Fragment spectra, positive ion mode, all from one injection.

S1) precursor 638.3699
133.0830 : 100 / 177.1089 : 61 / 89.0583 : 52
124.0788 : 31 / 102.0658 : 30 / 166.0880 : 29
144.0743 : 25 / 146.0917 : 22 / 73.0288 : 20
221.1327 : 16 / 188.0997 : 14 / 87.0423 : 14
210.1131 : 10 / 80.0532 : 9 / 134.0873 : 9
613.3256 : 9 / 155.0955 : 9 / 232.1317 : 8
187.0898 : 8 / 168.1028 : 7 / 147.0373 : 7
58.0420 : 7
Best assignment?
Small ions: 89.0583 C4H9O2+, 73.0288 C3H5O2+. Commonly read as 89.0583 (polyethylene glycol unit), though other structures fit. Retention 5.1 min.

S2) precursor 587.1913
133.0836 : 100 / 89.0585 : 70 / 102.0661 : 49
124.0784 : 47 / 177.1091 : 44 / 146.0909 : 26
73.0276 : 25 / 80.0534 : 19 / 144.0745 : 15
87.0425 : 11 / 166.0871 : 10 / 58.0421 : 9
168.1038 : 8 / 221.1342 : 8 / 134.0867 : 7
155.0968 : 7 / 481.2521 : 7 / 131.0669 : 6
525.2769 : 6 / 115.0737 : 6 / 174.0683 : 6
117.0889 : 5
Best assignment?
Small ions: 89.0585 C4H9O2+, 87.0425 C4H7O2+, 73.0276 C3H5O2+. Commonly read as 89.0585 (polyethylene glycol unit), though other structures fit. Retention 5.0 min.

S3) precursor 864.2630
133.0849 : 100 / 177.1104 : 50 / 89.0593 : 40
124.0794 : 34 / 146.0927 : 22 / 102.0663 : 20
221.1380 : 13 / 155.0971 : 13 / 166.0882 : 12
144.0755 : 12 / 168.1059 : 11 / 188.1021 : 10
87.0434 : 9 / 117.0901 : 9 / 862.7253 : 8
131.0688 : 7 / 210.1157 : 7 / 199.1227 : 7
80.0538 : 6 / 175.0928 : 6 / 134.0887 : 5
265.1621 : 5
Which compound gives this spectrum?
Small ions: 89.0593 C4H9O2+, 87.0434 C4H7O2+. Commonly read as 89.0593 (polyethylene glycol unit), though other structures fit. Retention 4.9 min.

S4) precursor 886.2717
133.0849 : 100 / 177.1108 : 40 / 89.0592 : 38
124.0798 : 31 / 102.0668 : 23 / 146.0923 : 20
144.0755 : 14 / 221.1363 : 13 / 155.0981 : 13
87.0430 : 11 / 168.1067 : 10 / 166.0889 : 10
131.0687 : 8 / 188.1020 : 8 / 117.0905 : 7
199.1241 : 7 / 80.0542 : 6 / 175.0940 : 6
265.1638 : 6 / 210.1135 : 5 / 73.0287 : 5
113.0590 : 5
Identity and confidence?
Small ions: 89.0592 C4H9O2+, 87.0430 C4H7O2+, 73.0287 C3H5O2+. Commonly read as 89.0592 (polyethylene glycol unit), though other structures fit. Retention 4.9 min.

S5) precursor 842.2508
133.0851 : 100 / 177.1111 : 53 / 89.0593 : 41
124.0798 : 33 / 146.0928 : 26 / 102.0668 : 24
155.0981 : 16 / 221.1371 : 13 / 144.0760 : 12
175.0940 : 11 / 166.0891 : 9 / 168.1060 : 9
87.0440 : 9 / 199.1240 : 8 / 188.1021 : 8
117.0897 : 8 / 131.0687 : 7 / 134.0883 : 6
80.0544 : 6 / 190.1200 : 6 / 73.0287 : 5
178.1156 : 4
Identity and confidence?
Small ions: 89.0593 C4H9O2+, 87.0440 C4H7O2+. Commonly read as 89.0593 (polyethylene glycol unit), though other structures fit. Retention 4.9 min.

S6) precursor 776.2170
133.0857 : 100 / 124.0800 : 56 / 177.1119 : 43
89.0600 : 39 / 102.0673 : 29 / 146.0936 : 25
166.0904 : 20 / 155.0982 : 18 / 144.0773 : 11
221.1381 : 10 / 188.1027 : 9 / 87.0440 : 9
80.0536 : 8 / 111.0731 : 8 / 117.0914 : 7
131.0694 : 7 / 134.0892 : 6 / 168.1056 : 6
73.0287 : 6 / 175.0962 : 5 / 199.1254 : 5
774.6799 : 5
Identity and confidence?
Small ions: 89.0600 C4H9O2+, 87.0440 C4H7O2+, 73.0287 C3H5O2+. Commonly read as 89.0600 (polyethylene glycol unit), though other structures fit. Retention 4.9 min.

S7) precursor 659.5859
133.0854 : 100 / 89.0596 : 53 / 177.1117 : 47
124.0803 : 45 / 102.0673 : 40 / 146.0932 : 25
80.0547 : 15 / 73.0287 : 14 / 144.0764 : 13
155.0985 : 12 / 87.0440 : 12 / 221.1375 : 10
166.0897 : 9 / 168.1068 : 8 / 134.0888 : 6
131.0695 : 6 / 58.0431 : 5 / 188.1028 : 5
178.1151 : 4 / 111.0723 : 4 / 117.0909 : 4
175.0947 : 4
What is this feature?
Small ions: 89.0596 C4H9O2+, 87.0440 C4H7O2+, 73.0287 C3H5O2+. Commonly read as 89.0596 (polyethylene glycol unit), though other structures fit. Retention 4.9 min.

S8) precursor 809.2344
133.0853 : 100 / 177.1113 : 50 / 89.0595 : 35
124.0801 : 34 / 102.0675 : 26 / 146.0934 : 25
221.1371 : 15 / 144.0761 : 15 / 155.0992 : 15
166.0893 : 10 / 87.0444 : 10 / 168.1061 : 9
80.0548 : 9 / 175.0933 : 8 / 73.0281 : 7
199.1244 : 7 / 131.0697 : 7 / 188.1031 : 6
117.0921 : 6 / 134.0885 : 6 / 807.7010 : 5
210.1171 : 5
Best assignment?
Small ions: 117.0921 C6H13O2+, 89.0595 C4H9O2+, 87.0444 C4H7O2+, 73.0281 C3H5O2+. Commonly read as 89.0595 (polyethylene glycol unit), though other structures fit. Retention 4.9 min.

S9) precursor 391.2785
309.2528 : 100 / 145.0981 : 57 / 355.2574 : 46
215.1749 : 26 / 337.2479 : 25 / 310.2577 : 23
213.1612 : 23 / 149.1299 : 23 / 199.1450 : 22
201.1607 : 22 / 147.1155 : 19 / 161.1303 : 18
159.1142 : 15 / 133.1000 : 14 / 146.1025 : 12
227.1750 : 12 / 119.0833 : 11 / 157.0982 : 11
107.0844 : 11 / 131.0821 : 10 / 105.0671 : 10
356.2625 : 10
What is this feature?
Mass differences fit 2 H2O to 355.2574, 3 H2O to 337.2479. Retention 5.6 min.

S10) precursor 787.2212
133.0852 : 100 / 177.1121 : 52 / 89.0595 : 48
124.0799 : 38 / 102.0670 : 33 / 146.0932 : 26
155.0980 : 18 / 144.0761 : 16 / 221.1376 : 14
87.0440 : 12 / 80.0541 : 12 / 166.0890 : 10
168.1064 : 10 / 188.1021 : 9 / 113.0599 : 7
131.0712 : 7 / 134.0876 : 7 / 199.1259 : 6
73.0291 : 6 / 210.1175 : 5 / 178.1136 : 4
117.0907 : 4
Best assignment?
Small ions: 89.0595 C4H9O2+, 87.0440 C4H7O2+, 73.0291 C3H5O2+. Commonly read as 89.0595 (polyethylene glycol unit), though other structures fit. Retention 4.9 min.

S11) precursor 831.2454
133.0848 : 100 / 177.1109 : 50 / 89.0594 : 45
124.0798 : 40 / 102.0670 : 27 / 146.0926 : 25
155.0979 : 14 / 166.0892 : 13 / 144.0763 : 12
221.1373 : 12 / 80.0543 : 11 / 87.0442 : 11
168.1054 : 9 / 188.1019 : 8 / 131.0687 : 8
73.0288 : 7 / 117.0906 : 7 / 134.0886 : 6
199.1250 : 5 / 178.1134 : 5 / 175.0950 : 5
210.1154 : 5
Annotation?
Small ions: 89.0594 C4H9O2+, 87.0442 C4H7O2+, 73.0288 C3H5O2+. Commonly read as 89.0594 (polyethylene glycol unit), though other structures fit. Retention 4.9 min.

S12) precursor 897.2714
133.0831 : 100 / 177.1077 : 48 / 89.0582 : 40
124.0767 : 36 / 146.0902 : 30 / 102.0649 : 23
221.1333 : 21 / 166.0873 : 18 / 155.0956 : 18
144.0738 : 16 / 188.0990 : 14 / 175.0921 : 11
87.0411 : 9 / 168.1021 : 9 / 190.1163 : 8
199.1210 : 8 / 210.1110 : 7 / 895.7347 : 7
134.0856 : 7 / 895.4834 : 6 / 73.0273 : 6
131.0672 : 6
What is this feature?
Small ions: 102.0649 C3H8N3O+, 89.0582 C4H9O2+, 73.0273 C3H5O2+. Commonly read as 89.0582 (polyethylene glycol unit), though other structures fit. Retention 4.9 min.

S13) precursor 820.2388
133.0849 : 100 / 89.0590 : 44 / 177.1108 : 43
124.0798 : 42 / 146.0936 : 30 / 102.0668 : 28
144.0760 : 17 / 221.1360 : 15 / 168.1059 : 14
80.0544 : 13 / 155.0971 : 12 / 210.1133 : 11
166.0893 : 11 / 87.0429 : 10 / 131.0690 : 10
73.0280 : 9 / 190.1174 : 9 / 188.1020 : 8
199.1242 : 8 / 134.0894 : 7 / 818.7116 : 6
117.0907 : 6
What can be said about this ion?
Small ions: 89.0590 C4H9O2+, 87.0429 C4H7O2+, 73.0280 C3H5O2+. Commonly read as 89.0590 (polyethylene glycol unit), though other structures fit. Retention 4.9 min.

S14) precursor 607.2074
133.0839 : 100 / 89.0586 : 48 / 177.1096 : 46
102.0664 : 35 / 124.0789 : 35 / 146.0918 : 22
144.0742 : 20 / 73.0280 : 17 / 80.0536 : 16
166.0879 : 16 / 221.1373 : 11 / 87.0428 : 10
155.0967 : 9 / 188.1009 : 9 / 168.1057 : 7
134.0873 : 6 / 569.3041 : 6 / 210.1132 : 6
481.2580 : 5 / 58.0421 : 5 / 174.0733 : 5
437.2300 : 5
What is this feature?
Small ions: 89.0586 C4H9O2+, 87.0428 C4H7O2+, 73.0280 C3H5O2+. Commonly read as 89.0586 (polyethylene glycol unit), though other structures fit. Retention 5.0 min.

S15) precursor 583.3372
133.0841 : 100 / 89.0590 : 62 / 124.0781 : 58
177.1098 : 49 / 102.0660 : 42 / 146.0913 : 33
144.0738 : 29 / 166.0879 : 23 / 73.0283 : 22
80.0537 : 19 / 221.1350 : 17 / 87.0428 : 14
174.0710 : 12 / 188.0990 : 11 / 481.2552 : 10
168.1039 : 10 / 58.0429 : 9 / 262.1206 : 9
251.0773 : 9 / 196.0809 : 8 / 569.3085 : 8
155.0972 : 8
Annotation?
Small ions: 89.0590 C4H9O2+, 87.0428 C4H7O2+, 73.0283 C3H5O2+. Commonly read as 89.0590 (polyethylene glycol unit), though other structures fit. Retention 5.1 min.

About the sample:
Organism or sample type: Homo sapiens
MS platform: impact
Material: feces
Treatment: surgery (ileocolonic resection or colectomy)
Clinical group: Crohn's disease
Study: SEED Grants - IBD Fecal
